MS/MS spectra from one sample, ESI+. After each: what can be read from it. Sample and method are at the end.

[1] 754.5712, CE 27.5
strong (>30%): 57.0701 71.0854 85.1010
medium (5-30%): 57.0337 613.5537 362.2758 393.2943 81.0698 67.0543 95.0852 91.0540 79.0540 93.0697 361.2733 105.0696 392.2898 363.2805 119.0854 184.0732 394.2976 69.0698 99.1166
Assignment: Tentative composition C43H81NO7P+. Estimated probability 0.86.
Fragment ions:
m/z 613.5537 C41H73O3+
m/z 361.2733 C23H37O3+
m/z 119.0854 C9H11+
m/z 105.0696 C8H9+
m/z 99.1166 C7H15+
m/z 95.0852 C7H11+
m/z 93.0697 C7H9+
m/z 91.0540 C7H7+
m/z 85.1010 C6H13+
m/z 81.0698 C6H9+
m/z 79.0540 C6H7+
m/z 71.0854 C5H11+
m/z 69.0698 C5H9+
m/z 67.0543 C5H7+
m/z 57.0701 C4H9+
m/z 57.0337 C3H5O+

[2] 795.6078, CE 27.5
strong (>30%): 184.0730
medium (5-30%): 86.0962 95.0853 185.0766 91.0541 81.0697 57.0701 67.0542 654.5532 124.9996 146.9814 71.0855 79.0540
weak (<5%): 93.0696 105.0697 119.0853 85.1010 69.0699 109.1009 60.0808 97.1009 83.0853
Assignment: By mass alone: 95.0853 C7H11+, 91.0541 C7H7+, 86.0962 C5H12N+, 81.0697 C6H9+, 79.0540 C6H7+, 71.0855 C5H11+, 67.0542 C5H7+, 57.0701 C4H9+.

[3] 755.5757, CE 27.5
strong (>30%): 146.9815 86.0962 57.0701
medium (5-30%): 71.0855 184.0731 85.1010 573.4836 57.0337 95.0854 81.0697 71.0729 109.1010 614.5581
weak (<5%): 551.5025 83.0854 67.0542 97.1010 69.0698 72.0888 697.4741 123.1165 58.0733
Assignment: Tentative composition C43H81NO7P+. Likely class: Glycerophospholipids. What was isolated is the M+1 isotope of that ion. Estimated probability 0.82.

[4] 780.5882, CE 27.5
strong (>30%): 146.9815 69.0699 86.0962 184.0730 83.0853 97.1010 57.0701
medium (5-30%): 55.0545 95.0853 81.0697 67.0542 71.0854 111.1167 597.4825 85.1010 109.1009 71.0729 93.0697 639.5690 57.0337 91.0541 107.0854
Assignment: By mass alone: 111.1167 C8H15+, 109.1009 C8H13+, 107.0854 C8H11+, 97.1010 C7H13+, 95.0853 C7H11+, 93.0697 C7H9+, 91.0541 C7H7+, 86.0962 C5H12N+, 85.1010 C6H13+, 83.0853 C6H11+, 81.0697 C6H9+, 71.0854 C5H11+, 69.0699 C5H9+, 67.0542 C5H7+, 57.0701 C4H9+, 57.0337 C3H5O+, 55.0545 C4H7+.

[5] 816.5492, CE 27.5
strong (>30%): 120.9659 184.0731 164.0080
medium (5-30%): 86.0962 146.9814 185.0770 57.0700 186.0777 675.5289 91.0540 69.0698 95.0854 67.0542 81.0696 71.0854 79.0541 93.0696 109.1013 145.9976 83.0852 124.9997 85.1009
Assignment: Tentative composition C45H80NNaO8P+. Likely class: Glycerophospholipids. Estimated probability 0.52.
Fragment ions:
m/z 164.0080 C2H8NNaO4P+
m/z 146.9814 C2H5NaO4P+
m/z 145.9976 C2H6NNaO3P+
m/z 109.1013 C8H13+
m/z 95.0854 C7H11+
m/z 93.0696 C7H9+
m/z 91.0540 C7H7+
m/z 86.0962 C5H12N+
m/z 85.1009 C6H13+
m/z 83.0852 C6H11+
m/z 81.0696 C6H9+
m/z 79.0541 C6H7+
m/z 71.0854 C5H11+
m/z 69.0698 C5H9+
m/z 67.0542 C5H7+
m/z 57.0700 C4H9+

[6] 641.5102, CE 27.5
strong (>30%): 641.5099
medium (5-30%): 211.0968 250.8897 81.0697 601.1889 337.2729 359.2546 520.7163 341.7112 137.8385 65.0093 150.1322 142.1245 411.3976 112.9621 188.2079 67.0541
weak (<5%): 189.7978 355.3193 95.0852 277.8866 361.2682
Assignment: Ion formula C39H70NaO5+; adduct and structure open. Another ion of the same compound would help confirm this.

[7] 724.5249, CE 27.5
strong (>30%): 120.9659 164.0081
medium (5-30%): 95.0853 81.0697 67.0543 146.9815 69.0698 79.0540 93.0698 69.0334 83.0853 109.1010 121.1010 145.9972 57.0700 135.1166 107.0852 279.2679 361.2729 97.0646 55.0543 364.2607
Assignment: By mass alone: 135.1166 C10H15+, 121.1010 C9H13+, 109.1010 C8H13+, 107.0852 C8H11+, 97.0646 C6H9O+, 95.0853 C7H11+, 93.0698 C7H9+, 83.0853 C6H11+, 81.0697 C6H9+, 79.0540 C6H7+, 69.0698 C5H9+, 69.0334 C4H5O+, 67.0543 C5H7+, 57.0700 C4H9+, 55.0543 C4H7+.

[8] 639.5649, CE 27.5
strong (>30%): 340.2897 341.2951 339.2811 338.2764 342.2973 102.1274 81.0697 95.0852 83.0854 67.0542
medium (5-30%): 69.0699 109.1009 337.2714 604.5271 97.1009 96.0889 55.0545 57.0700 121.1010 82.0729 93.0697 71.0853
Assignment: Losses from the precursor: H2O + NH3 to 604.5271. By mass alone: 121.1010 C9H13+, 109.1009 C8H13+, 102.1274 C6H16N+, 97.1009 C7H13+, 95.0852 C7H11+, 93.0697 C7H9+, 83.0854 C6H11+, 81.0697 C6H9+, 71.0853 C5H11+, 69.0699 C5H9+, 67.0542 C5H7+, 57.0700 C4H9+, 55.0545 C4H7+.
